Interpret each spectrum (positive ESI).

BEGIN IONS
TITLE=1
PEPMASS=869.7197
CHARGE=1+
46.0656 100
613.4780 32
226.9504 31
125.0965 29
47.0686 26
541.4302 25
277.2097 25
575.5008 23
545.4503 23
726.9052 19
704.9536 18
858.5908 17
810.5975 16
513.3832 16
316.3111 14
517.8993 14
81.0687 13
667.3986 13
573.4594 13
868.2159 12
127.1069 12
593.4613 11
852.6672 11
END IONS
By mass alone: 125.0965 C8H13O+, 46.0656 C2H8N+. tR 77.6 min.

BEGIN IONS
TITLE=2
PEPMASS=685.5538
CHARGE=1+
685.5515 100 C45H74NaO3+ precursor
317.2072 13 C18H30NaO3+
318.2124 1
46.0655 1
END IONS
Probably CE 18:3;O, C45H74O3, as [M+Na]+. (p = 0.80). tR 77.7 min.

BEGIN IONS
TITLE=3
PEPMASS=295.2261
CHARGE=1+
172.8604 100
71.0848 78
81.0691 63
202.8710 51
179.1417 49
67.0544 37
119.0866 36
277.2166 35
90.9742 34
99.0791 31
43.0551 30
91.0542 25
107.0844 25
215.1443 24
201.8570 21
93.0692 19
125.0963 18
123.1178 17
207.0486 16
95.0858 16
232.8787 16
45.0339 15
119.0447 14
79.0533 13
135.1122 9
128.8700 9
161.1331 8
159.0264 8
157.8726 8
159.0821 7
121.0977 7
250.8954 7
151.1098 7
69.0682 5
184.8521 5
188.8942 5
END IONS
By mass alone: 125.0963 C8H13O+, 95.0858 C7H11+, 93.0692 C7H9+, 91.0542 C7H7+, 81.0691 C6H9+, 71.0848 C5H11+, 67.0544 C5H7+, 45.0339 C2H5O+. Commonly read as 91.0542 (benzyl or tropylium), though other structures fit. tR 77.9 min.

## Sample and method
Sample origin: Homo sapiens
MS platform: 6545 Q-TOF LC/MS
Title: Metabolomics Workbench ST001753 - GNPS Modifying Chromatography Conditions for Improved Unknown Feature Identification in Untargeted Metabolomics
Keywords: GNPS
